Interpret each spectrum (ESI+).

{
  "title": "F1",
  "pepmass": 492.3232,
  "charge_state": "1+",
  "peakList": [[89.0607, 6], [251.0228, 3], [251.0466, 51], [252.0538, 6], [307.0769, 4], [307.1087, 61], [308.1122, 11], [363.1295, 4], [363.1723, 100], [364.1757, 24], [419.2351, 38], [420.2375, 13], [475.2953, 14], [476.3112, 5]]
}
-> Precursor loses NH3 to 475.2953. Main product ions: 363.1723 C20H28O4P+, 307.1087 C16H20O4P+. [M+NH4]+ of C28H43O4P; best candidate, uncertain: bis(2,4-ditert-butylphenyl) hydrogen phosphate, CC(C)(C)c1ccc(OP(=O)(O)Oc2ccc(C(C)(C)C)cc2C(C)(C)C)c(C(C)(C)C)c1. Likely class: Organic phosphoric acids and derivatives. Estimated probability 0.63. RT 361 s.
Chance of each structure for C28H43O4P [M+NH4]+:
  bis(2,4-ditert-butylphenyl) hydrogen phosphate, CC(C)(C)c1ccc(OP(=O)(O)Oc2ccc(C(C)(C)C)cc2C(C)(C)C)c(C(C)(C)C)c1, p=0.63
  bis(2,6-ditert-butylphenyl) hydrogen phosphate, CC(C)(C)c1cccc(C(C)(C)C)c1OP(=O)(O)Oc1c(C(C)(C)C)cccc1C(C)(C)C, p=0.04
  bis(3,5-ditert-butylphenyl) hydrogen phosphate, CC(C)(C)c1cc(OP(=O)(O)Oc2cc(C(C)(C)C)cc(C(C)(C)C)c2)cc(C(C)(C)C)c1, p=0.03
  other, p=0.30

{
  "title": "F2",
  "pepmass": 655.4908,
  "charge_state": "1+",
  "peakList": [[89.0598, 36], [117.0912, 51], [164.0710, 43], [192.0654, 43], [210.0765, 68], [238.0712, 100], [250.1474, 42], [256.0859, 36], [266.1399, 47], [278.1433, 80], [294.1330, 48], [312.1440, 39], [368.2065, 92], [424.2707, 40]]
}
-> Low-mass fragments fit 89.0598 C4H9O2+. Possible markers: 89.0598 (polyethylene glycol unit). RT 351 s.

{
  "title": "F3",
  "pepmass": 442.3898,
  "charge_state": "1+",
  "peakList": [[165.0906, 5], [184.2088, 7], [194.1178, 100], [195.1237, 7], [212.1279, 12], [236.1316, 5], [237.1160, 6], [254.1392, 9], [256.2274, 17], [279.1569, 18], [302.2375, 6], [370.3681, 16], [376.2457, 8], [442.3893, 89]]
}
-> Tentative formulas, best first: C26H52NO4+ 0.76. If right, neutral C26H51NO4, [M+H]+. Under C26H52NO4+: peaks explained: 256.2274 C15H30NO2+, 194.1178 C11H16NO2+. RT 327 s.

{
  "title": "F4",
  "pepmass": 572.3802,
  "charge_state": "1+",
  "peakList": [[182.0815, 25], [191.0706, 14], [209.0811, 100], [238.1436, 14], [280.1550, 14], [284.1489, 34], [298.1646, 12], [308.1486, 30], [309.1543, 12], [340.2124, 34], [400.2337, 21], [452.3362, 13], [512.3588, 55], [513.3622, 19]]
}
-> Precursor loses C2H4O2 to 512.3588. RT 336 s.

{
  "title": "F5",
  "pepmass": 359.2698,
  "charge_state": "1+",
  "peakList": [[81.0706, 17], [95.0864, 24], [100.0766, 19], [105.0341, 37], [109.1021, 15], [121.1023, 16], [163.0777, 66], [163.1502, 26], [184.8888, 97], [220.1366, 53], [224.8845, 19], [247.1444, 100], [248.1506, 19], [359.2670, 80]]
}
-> Low-mass fragments fit 100.0766 C5H10NO+, 95.0864 C7H11+, 81.0706 C6H9+. RT 312 s.

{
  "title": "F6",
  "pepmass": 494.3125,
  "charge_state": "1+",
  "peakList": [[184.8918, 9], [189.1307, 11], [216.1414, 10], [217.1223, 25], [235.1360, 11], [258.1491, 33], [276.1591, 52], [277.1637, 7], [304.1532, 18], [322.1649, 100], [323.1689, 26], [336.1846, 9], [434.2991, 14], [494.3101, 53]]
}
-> The ion is C27H44NO7+. A better scan would help confirm this. Estimated probability 0.93. RT 316 s.

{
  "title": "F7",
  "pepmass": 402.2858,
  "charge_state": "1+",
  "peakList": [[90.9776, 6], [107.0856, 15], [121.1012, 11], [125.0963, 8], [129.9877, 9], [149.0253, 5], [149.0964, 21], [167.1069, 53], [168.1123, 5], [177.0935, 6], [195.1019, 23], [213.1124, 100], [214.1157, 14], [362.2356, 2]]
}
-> Assigned ions: 213.1124 C11H17O4+, 195.1019 C11H15O3+, 167.1069 C10H15O2+. Ion formula probably C21H40NO6+. Estimated probability 0.66. RT 325 s.

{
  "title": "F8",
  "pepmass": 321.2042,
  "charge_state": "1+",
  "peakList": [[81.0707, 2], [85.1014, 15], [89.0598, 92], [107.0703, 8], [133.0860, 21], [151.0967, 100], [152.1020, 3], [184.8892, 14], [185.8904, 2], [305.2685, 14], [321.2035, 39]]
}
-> Low-mass fragments fit 107.0703 C4H11O3+, 89.0598 C4H9O2+, 85.1014 C6H13+. Possible markers: 89.0598 (polyethylene glycol unit). Tentative formulas, best first: C17H30NaO4+ 0.13. RT 322 s.

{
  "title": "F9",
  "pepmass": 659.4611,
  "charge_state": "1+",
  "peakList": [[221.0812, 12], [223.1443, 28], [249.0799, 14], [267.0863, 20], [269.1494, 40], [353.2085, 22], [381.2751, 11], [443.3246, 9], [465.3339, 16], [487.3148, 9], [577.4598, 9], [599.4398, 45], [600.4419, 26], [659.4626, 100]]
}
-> Precursor loses C2H4O2 to 599.4398. RT 358 s.

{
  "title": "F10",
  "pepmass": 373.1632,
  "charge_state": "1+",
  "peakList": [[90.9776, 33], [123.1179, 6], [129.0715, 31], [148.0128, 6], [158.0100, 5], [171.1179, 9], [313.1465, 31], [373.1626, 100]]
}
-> Fragment formulas: 171.1179 C13H15+, 123.1179 C9H15+. Likely formula C19H26O6 ([M+Na]+, ion C19H26NaO6+). RT 298 s.

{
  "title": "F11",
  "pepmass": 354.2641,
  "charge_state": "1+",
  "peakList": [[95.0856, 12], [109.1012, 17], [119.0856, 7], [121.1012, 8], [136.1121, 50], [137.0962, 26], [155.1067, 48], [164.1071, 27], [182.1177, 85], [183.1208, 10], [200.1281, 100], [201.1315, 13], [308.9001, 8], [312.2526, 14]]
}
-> Precursor loses C2H2O to 312.2526. Peaks explained: 200.1281 C10H18NO3+, 182.1177 C10H16NO2+. Likely formula C20H35NO4 ([M+H]+, ion C20H36NO4+). Estimated probability 0.87. RT 329 s.

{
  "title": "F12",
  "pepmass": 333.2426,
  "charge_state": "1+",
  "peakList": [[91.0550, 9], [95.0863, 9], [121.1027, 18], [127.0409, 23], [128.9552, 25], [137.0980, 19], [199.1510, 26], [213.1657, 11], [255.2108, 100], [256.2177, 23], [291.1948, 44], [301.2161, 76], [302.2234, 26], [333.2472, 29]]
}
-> Precursor loses CH4O to 301.2161, C3H6 to 291.1948. The ion is C21H33O3+. A better scan would help confirm this. Estimated probability 0.96. RT 295 s.

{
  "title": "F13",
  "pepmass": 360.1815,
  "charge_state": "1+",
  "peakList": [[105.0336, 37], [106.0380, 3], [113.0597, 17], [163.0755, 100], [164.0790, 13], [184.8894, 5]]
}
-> Fragment formulas: 163.0755 C10H11O2+, 105.0336 C7H5O+. [M+NH4]+ of C20H22O5; best candidate, uncertain: Di(propylene glycol) dibenzoate, CC(COCC(C)OC(=O)c1ccccc1)OC(=O)c1ccccc1. Estimated probability 0.62. RT 318 s.
Chance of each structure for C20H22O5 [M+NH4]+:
  Di(propylene glycol) dibenzoate, CC(COCC(C)OC(=O)c1ccccc1)OC(=O)c1ccccc1, p=0.62
  2-(2-benzoyloxypropoxy)propyl benzoate, CC(COC(=O)c1ccccc1)OCC(C)OC(=O)c1ccccc1, p=0.14
  2-(1-benzoyloxypropan-2-yloxy)propyl benzoate, CC(COC(=O)c1ccccc1)OC(C)COC(=O)c1ccccc1, p=0.06
  3-(3-benzoyloxypropoxy)propyl benzoate, O=C(OCCCOCCCOC(=O)c1ccccc1)c1ccccc1, p=0.04
  other, p=0.14

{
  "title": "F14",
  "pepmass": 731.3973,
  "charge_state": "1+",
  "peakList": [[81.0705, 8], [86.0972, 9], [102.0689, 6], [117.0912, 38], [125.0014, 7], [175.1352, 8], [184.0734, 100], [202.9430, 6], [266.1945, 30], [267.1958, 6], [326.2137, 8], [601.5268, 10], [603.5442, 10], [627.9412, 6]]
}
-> Low-mass fragments fit 86.0972 C5H12N+, 81.0705 C6H9+. RT 298 s.

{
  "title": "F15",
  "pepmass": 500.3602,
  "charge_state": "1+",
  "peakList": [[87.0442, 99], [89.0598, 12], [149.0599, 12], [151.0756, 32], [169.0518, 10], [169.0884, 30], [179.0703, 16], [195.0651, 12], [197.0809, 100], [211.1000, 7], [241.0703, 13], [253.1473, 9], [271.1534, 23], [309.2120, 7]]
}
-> Tentative formulas, best first: C27H50NO7+ 0.51. Under C27H50NO7+: fragment formulas: 197.0809 C10H13O4+, 87.0442 C4H7O2+. RT 336 s.

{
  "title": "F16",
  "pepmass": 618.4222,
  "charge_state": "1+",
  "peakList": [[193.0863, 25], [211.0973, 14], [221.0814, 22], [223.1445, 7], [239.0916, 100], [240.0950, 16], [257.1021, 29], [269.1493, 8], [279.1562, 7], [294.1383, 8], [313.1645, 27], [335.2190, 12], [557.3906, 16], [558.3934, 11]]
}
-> Ion formula probably C32H60NO10+. A better scan would help confirm this. Estimated probability 0.75. RT 347 s.

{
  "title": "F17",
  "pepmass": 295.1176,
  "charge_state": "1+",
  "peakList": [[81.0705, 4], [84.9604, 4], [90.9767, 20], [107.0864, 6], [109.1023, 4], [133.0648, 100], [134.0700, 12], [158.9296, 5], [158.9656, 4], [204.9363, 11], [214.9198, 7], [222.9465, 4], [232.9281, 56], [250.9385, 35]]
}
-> Precursor loses C6H10O5 to 133.0648. Low-mass fragments fit 107.0864 C8H11+. RT 290 s.

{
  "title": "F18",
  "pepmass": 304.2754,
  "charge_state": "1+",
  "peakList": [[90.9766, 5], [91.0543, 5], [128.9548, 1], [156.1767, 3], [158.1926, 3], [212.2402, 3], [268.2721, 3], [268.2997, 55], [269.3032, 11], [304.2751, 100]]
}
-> Precursor loses HCl to 268.2997. Low-mass fragments fit 91.0543 C7H7+. RT 297 s.

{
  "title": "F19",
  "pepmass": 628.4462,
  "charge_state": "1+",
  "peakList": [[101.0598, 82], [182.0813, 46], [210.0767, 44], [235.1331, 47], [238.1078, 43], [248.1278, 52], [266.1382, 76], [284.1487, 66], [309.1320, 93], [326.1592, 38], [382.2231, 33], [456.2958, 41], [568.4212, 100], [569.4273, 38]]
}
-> Ion formula probably C34H62NO9+. A better scan would help confirm this. Estimated probability 0.53. RT 354 s.

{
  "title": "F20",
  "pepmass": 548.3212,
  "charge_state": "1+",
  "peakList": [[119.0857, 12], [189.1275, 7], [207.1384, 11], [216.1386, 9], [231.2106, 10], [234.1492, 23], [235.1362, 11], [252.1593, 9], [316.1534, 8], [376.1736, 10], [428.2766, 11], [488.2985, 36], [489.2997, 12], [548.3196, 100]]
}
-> Precursor loses C2H4O2 to 488.2985. Ion formula probably C28H47NNaO8+. This ion alone may not settle the call. Estimated probability 0.79. RT 330 s.

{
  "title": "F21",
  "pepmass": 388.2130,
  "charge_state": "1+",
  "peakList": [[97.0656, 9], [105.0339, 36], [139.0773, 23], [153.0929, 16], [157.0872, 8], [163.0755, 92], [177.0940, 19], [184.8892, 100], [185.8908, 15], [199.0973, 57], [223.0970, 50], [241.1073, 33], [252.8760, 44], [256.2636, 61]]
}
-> Low-mass fragments fit 97.0656 C6H9O+. RT 318 s.

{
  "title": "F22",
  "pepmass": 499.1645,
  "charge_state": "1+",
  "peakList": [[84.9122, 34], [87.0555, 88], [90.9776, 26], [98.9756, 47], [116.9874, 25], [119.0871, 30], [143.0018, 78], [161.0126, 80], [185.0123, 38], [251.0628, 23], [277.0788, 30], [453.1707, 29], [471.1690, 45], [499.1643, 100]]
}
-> Precursor loses CO to 471.1690. Low-mass fragments fit 87.0555 C3H7N2O+. RT 291 s.

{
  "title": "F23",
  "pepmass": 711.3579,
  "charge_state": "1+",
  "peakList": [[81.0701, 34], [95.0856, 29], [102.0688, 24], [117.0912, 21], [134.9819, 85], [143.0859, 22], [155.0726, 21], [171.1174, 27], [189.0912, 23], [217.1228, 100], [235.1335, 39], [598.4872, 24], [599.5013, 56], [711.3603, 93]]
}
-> Low-mass fragments fit 171.1174 C13H15+, 95.0856 C7H11+, 81.0701 C6H9+. RT 325 s.

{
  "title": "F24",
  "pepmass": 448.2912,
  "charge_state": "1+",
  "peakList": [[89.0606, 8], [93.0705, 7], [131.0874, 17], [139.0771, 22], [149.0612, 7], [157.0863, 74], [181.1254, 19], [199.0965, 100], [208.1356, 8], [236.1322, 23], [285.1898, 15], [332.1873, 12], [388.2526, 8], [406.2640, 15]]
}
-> Low-mass fragments fit 157.0863 C8H13O3+, 93.0705 C7H9+, 89.0606 C4H9O2+. RT 322 s.

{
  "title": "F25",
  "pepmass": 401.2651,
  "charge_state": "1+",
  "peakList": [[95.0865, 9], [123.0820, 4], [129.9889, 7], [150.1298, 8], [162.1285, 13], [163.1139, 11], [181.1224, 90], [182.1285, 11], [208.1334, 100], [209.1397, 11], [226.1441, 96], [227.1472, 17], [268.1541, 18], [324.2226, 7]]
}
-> Assigned ions: 268.1541 C14H22NO4+, 226.1441 C12H20NO3+, 208.1334 C12H18NO2+, 181.1224 C11H17O2+, 162.1285 C11H16N+, 95.0865 C7H11+. Ion formula probably C20H37N2O6+. Estimated probability 0.57. RT 304 s.

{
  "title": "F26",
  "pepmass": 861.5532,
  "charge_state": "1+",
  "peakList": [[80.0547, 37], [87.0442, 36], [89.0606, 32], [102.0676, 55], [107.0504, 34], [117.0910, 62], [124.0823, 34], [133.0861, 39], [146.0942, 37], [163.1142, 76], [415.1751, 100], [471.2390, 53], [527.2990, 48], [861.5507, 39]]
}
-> Low-mass fragments fit 89.0606 C4H9O2+, 87.0442 C4H7O2+. Possible markers: 89.0606 (polyethylene glycol unit). RT 362 s.

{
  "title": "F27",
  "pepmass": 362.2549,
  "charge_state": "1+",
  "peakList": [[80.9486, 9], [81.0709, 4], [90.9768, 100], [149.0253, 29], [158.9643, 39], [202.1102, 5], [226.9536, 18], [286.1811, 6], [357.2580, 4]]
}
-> Ion formula probably C18H36NO6+. This spectrum alone may not be enough to confirm it. Some main peaks are unassigned, so the spectrum may be mixed. RT 294 s.

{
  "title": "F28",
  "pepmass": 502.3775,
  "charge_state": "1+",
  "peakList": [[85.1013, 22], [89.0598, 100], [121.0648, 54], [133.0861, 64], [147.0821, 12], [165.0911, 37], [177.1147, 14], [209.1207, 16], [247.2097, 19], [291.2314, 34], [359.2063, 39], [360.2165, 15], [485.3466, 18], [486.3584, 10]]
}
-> Fragments: 359.2063 C18H31O7+, 121.0648 C8H9O+. [M+NH4]+ of C27H48O7; a weak lead is CCCCCCCCCc1ccc(OCCOCCOCCOCCOCCOCCO)cc1 or something close to it. Estimated probability 0.51. RT 324 s.
Chance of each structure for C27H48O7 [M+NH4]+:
  CCCCCCC(C)(C)c1ccc(OCCOCCOCCOCCOCCOCCO)cc1, p=0.21
  CCCCCCCCCc1ccc(OCCOCCOCCOCCOCCOCCO)cc1, p=0.14
  other, p=0.65

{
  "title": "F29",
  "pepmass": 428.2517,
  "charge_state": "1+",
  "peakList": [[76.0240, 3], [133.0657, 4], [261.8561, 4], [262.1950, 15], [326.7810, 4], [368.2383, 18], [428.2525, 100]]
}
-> Ion formula probably C22H35N3NaO4+. A better scan would help confirm this. RT 293 s.

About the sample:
Species: Zea mays
Instrument: Q-Exactive
Preparation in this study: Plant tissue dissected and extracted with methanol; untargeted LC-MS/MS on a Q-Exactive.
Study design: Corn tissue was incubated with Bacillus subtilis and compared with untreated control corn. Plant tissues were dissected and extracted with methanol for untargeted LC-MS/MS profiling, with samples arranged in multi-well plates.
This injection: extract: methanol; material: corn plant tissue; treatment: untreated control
Data set: Corn-Bacillus Interaction V
Tags: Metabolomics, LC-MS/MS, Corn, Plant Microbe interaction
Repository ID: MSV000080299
